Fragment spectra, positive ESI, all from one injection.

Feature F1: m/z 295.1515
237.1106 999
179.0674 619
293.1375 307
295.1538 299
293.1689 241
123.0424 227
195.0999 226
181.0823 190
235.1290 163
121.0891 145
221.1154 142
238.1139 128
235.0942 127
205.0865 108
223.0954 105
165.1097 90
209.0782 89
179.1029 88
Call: Tentative composition C14H24NaO5+. Elutes at 547 s.

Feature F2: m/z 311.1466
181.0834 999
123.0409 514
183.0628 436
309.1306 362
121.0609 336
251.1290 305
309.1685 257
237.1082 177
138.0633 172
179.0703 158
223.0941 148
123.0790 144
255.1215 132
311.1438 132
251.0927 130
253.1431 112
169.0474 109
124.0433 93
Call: Tentative composition C14H24NaO6+. This spectrum alone may not be enough to confirm it. (p = 0.62). Elutes at 548 s.
Annotated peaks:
311.1438 C14H24NaO6+ precursor
255.1215 C13H19O5+ (loss of CH5NaO)
253.1431 C14H21O4+ (loss of H3NaO2)
237.1082 C11H18NaO4+ (loss of C3H6O2)
223.0941 C10H16NaO4+ (loss of C4H8O2)
183.0628 C7H12NaO4+ (loss of C7H12O2)
181.0834 C8H14NaO3+ (loss of C6H10O3)
169.0474 C6H10NaO4+ (loss of C8H14O2)

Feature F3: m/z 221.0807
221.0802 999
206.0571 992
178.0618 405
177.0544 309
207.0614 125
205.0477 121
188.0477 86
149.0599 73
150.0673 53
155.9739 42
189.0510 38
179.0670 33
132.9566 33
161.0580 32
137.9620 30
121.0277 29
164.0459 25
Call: Likely Eugenitin, COc1cc2oc(C)cc(=O)c2c(O)c1C or a close isomer (C12H12O4, [M+H]+). Class: Benzopyrans. (p = 0.77). Elutes at 558 s.
Annotated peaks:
221.0802 C12H13O4+ precursor
206.0571 C11H10O4+•
178.0618 C10H10O3+•
177.0544 C10H9O3+ (loss of C2H4O)
149.0599 C9H9O2+ (loss of C3H4O2)
Candidates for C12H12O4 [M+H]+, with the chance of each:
Eugenitin, COc1cc2oc(C)cc(=O)c2c(O)c1C, p=0.18
2,6-dimethyl-5-methoxyl-7-hydroxylchromone, COc1c(C)c(O)cc2oc(C)cc(=O)c12, p=0.06
Isoeugenitin, COc1cc(O)c2c(=O)cc(C)oc2c1C, p=0.04
not listed, p=0.72

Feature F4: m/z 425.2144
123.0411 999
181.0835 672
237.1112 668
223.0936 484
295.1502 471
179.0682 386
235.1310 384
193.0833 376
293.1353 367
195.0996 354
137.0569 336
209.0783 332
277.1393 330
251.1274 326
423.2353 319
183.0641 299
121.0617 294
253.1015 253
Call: Likely formula C20H34O8 ([M+Na]+, ion C20H34NaO8+). This scan alone may not settle the call. (p = 0.86). Elutes at 545 s.
Annotated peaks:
295.1502 C14H24NaO5+ (loss of C6H10O3)
293.1353 C14H22NaO5+ (loss of C6H12O3)
277.1393 C14H22NaO4+ (loss of C6H12O4)
251.1274 C14H19O4+ (loss of C6H15NaO4)
237.1112 C13H17O4+ (loss of C7H17NaO4)
235.1310 C14H19O3+ (loss of C6H15NaO5)
223.0936 C10H16NaO4+
209.0783 C9H14NaO4+
193.0833 C9H14NaO3+
183.0641 C9H11O4+
181.0835 C8H14NaO3+
179.0682 C8H12NaO3+
137.0569 C6H10NaO2+
121.0617 C6H10NaO+

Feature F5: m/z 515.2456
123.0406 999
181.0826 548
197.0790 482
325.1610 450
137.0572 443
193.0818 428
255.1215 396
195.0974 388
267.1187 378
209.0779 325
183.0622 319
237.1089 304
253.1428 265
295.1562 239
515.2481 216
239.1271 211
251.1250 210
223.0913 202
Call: Tentative composition C21H35N6O9+. This spectrum alone may not be enough to confirm it. (p = 0.79). Elutes at 555 s.
Annotated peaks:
325.1610 C13H21N6O4+ (loss of C8H14O5)
255.1215 C13H19O5+
251.1250 C10H15N6O2+
239.1271 C13H19O4+
237.1089 C9H13N6O2+
223.0913 C7H15N2O6+
209.0779 C7H9N6O2+
197.0790 C8H11N3O3+•
181.0826 C6H9N6O+

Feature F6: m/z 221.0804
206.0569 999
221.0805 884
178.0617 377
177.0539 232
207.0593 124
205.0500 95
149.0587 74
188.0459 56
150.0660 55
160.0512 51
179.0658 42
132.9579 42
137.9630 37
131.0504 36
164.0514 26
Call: Likely Eugenitin, COc1cc2oc(C)cc(=O)c2c(O)c1C or a close isomer (C12H12O4, [M+H]+). Class: Benzopyrans. (p = 0.78). Elutes at 556 s.
Annotated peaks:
221.0805 C12H13O4+ precursor
206.0569 C11H10O4+•
178.0617 C10H10O3+•
177.0539 C10H9O3+ (loss of C2H4O)
149.0587 C9H9O2+ (loss of C3H4O2)
Candidates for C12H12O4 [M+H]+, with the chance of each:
Eugenitin, COc1cc2oc(C)cc(=O)c2c(O)c1C, p=0.18
2,6-dimethyl-5-methoxyl-7-hydroxylchromone, COc1c(C)c(O)cc2oc(C)cc(=O)c12, p=0.06
Isoeugenitin, COc1cc(O)c2c(=O)cc(C)oc2c1C, p=0.04
not listed, p=0.72

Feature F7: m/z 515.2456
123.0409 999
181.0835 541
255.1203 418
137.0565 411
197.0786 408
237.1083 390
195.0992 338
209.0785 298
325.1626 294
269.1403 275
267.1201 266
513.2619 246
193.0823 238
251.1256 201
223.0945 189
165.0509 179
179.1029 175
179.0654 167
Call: Tentative composition C21H35N6O9+. This spectrum alone may not be enough to confirm it. (p = 0.81). Elutes at 550 s.
Annotated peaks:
325.1626 C17H25O6+ (loss of C4H10N6O3)
269.1403 C17H19NO2+•
267.1201 C10H15N6O3+
255.1203 C11H17N3O4+•
251.1256 C12H17N3O3+•
223.0945 C10H13N3O3+•
209.0785 C9H11N3O3+•
197.0786 C8H11N3O3+•
193.0823 C7H9N6O+
181.0835 C6H9N6O+
179.0654 C5H11N2O5+

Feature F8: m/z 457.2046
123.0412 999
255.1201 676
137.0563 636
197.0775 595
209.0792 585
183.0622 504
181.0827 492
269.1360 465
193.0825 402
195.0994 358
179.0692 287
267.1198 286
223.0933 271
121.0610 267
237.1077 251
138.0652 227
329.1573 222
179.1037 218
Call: Likely formula C20H34O10 ([M+Na]+, ion C20H34NaO10+). This scan alone may not settle the call. (p = 0.78). Elutes at 549 s.
Annotated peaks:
269.1360 C12H22NaO5+ (loss of C8H12O5)
267.1198 C12H20NaO5+ (loss of C8H14O5)
255.1201 C11H20NaO5+
223.0933 C10H16NaO4+
209.0792 C11H13O4+
197.0775 C8H14NaO4+
195.0994 C9H16NaO3+
193.0825 C9H14NaO3+
183.0622 C7H12NaO4+
181.0827 C8H14NaO3+
179.1037 C9H16NaO2+
179.0692 C10H11O3+
137.0563 C6H10NaO2+

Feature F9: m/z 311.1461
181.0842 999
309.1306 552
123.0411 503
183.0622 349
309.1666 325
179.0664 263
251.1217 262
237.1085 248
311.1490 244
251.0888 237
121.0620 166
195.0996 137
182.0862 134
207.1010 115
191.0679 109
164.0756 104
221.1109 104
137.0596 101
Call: Tentative composition C14H24NaO6+. This spectrum alone may not be enough to confirm it. Elutes at 551 s.

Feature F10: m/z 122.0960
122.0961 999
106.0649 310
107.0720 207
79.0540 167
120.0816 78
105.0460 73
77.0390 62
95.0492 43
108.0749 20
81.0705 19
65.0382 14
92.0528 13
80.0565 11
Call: Likely formula C8H11N ([M+H]+, ion C8H12N+). (p = 0.89). Elutes at 547 s.
Annotated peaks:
122.0961 C8H12N+ precursor
107.0720 C7H9N+•
106.0649 C7H8N+ (loss of CH4)
81.0705 C6H9+ (loss of C2H3N)
79.0540 C6H7+ (loss of C2H5N)
77.0390 C6H5+ (loss of C2H7N)
65.0382 C5H5+ (loss of C3H7N)
Candidates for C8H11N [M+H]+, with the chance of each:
2,4,6-Trimethylpyridine, Cc1cc(C)nc(C)c1, p=0.21
3,5-Xylidine, Cc1cc(C)cc(N)c1, p=0.04
2,3-Xylidine, Cc1cccc(N)c1C, p=0.03
2,4-Dimethylaniline, Cc1ccc(N)c(C)c1, p=0.03
not listed, p=0.69

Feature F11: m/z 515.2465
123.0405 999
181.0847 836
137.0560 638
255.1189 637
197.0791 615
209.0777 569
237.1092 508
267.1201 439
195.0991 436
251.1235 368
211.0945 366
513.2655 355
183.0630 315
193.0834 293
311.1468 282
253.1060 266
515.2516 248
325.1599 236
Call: Tentative composition C21H35N6O9+. This spectrum alone may not be enough to confirm it. (p = 0.76). Elutes at 548 s.
Annotated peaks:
253.1060 C13H17O5+
237.1092 C9H13N6O2+
211.0945 C9H13N3O3+•
209.0777 C7H9N6O2+
197.0791 C8H11N3O3+•
195.0991 C7H11N6O+
193.0834 C7H9N6O+
183.0630 C7H9N3O3+•
181.0847 C10H13O3+

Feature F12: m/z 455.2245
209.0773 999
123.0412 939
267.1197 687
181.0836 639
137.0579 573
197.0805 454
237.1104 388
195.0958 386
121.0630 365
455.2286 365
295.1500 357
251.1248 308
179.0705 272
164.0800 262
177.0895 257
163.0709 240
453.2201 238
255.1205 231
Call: Likely formula C21H36O9 ([M+Na]+, ion C21H36NaO9+). This scan alone may not settle the call. (p = 0.78). Elutes at 544 s.
Annotated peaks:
455.2286 C21H36NaO9+ precursor
295.1500 C14H24NaO5+ (loss of C7H12O4)
267.1197 C12H20NaO5+ (loss of C9H16O4)
255.1205 C11H20NaO5+
251.1248 C12H20NaO4+
237.1104 C13H17O4+
209.0773 C9H14NaO4+
197.0805 C10H13O4+
181.0836 C8H14NaO3+
179.0705 C10H11O3+
177.0895 C11H13O2+

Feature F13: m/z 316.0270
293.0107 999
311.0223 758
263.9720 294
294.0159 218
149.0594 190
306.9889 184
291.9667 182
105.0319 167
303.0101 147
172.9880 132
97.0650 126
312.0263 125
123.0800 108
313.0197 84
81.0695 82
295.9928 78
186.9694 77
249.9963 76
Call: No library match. Formula: undetermined. Low-mass fragments fit 97.0650 C6H9O+, 81.0695 C6H9+. Elutes at 593 s.

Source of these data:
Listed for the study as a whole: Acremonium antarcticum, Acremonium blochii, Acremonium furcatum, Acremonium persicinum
MS platform: impact HD
Preparation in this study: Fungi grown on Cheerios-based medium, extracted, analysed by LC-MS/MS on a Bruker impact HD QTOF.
Run details: method: LC-MS/MS, Bruker impact HD; medium: Cheerios-based medium
Dataset: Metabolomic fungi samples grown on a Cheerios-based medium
Tags: Metabolomic, fungi, Microbes, Cheerios
